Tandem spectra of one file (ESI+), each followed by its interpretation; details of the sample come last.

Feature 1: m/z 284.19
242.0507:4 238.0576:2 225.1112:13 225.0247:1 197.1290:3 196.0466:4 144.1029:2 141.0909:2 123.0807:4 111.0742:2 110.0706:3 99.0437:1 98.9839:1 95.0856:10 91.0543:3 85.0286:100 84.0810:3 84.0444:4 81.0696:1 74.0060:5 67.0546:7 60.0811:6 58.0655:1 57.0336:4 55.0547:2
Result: By mass alone: 95.0856 C7H11+, 67.0546 C5H7+, 60.0811 C3H10N+. Formula: undetermined. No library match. Retention time: 4.5 min.

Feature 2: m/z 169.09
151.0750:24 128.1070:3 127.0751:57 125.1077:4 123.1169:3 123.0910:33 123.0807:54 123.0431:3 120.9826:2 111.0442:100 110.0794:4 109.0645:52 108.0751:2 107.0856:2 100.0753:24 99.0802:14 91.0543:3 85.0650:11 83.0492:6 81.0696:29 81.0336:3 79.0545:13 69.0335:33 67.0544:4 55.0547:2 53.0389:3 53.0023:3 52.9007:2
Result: Formula: undetermined. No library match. Retention time: 4.5 min.

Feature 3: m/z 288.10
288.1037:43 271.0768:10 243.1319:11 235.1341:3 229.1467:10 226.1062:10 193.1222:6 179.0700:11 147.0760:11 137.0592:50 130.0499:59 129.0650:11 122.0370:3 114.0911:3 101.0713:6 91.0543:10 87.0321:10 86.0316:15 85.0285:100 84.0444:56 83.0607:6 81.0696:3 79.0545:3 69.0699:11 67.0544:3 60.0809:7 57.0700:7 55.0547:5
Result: By mass alone: 147.0760 C5H11N2O3+, 130.0499 C5H8NO3+, 101.0713 C4H9N2O+, 91.0543 C7H7+, 85.0285 C4H5O2+, 84.0444 C4H6NO+, 83.0607 C4H7N2+, 69.0699 C5H9+, 60.0809 C3H10N+, 57.0700 C4H9+, 55.0547 C4H7+. Often a marker: 85.0285 (the acylcarnitine marker), 84.0444 (glutamate or glutamine fragment); isomers are possible. Formula: undetermined. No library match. Retention time: 4.5 min.

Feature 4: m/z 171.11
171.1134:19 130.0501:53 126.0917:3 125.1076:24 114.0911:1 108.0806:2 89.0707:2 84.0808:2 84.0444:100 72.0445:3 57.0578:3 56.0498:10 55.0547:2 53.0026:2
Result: Formula: undetermined. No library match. Retention time: 4.5 min.

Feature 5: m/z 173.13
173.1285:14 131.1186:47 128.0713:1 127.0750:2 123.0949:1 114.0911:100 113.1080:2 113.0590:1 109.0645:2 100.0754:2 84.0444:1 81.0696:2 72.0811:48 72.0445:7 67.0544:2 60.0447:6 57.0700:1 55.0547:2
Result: By mass alone: 114.0911 C6H12NO+, 72.0811 C4H10N+, 72.0445 C3H6NO+, 60.0447 C2H6NO+. Formula: undetermined. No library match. Retention time: 4.5 min.

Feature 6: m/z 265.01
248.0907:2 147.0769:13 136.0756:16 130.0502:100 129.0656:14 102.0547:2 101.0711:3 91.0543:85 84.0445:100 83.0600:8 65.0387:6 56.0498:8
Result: By mass alone: 65.0387 C5H5+, 56.0498 C3H6N+. Formula: undetermined. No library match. Retention time: 4.5 min.

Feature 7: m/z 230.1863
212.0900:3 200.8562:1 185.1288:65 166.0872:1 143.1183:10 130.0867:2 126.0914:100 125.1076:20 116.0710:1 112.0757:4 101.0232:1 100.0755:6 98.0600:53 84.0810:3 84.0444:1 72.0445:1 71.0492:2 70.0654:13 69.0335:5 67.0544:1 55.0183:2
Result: By mass alone: 143.1183 C7H15N2O+, 126.0914 C7H12NO+, 125.1076 C7H13N2+, 100.0755 C5H10NO+, 98.0600 C5H8NO+, 70.0654 C4H8N+. Formula: undetermined. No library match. Retention time: 4.5 min.

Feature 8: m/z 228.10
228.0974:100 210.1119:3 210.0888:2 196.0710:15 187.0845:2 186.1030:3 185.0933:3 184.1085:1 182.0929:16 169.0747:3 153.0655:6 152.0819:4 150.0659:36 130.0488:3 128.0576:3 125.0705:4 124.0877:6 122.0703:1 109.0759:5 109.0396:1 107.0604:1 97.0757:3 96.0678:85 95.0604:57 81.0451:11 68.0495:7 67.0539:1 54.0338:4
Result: By mass alone: 152.0819 C7H10N3O+, 109.0759 C6H9N2+, 95.0604 C5H7N2+, 81.0451 C4H5N2+, 68.0495 C4H6N+. Formula: undetermined. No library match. Retention time: 4.5 min.

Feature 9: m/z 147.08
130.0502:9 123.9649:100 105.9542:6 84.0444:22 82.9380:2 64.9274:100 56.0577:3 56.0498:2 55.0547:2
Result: Formula: undetermined. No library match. Retention time: 4.5 min.

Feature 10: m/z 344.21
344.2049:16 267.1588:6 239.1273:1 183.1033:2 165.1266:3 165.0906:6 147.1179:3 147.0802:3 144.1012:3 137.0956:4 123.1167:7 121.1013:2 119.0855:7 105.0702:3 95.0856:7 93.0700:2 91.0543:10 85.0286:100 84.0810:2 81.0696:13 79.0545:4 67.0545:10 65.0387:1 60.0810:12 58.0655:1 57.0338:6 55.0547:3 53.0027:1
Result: By mass alone: 123.1167 C9H15+, 119.0855 C9H11+, 95.0856 C7H11+, 91.0543 C7H7+, 85.0286 C4H5O2+, 81.0696 C6H9+, 67.0545 C5H7+, 60.0810 C3H10N+, 57.0338 C3H5O+. Often a marker: 85.0286 (the acylcarnitine marker); isomers are possible. Formula: undetermined. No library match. Retention time: 4.5 min.

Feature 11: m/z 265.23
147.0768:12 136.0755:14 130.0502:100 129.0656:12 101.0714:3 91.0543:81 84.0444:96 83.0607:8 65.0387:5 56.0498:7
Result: By mass alone: 65.0387 C5H5+, 56.0498 C3H6N+. Formula: undetermined. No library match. Retention time: 4.5 min.

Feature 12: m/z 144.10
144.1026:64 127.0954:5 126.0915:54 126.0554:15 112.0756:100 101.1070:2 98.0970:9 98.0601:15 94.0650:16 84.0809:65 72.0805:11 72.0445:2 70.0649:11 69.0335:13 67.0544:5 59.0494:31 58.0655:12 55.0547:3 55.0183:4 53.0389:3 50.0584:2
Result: By mass alone: 112.0756 C6H10NO+, 98.0601 C5H8NO+, 72.0805 C4H10N+, 70.0649 C4H8N+, 69.0335 C4H5O+. Formula: undetermined. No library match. Retention time: 4.5 min.

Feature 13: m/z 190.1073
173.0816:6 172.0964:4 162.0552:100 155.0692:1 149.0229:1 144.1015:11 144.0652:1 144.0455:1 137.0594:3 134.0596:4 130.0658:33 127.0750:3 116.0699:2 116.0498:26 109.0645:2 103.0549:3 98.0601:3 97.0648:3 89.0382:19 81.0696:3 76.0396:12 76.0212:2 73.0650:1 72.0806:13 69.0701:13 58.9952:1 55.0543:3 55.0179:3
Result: By mass alone: 144.1015 C7H14NO2+, 76.0396 C2H6NO2+, 72.0806 C4H10N+, 69.0701 C5H9+. Formula: undetermined. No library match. Retention time: 4.5 min.

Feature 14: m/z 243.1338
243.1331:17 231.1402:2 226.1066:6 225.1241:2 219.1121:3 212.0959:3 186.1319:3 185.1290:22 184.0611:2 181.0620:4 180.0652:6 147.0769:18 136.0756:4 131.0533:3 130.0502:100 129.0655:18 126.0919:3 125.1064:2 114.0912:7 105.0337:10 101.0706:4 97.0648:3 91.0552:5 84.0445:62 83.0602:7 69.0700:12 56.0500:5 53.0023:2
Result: By mass alone: 147.0769 C5H11N2O3+, 130.0502 C5H8NO3+, 129.0655 C5H9N2O2+, 114.0912 C6H12NO+, 84.0445 C4H6NO+, 83.0602 C4H7N2+, 69.0700 C5H9+. Often a marker: 84.0445 (glutamate or glutamine fragment); isomers are possible. Formula: undetermined. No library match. Retention time: 4.5 min.

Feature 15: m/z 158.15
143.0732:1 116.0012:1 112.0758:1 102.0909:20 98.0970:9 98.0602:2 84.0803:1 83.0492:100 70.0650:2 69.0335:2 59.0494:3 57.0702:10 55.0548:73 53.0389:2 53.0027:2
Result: Formula: undetermined. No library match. Retention time: 4.5 min.

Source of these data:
Species: Homo sapiens
Mass spectrometer: Q Exactive
Sample metadata: method: pHILIC, Q Exactive, positive mode MS/MS; clinical group: resistant hypertension patients; material: urine; smoking: NonSmoker; extract: chloroform/methanol/water (1:3:1)
Title: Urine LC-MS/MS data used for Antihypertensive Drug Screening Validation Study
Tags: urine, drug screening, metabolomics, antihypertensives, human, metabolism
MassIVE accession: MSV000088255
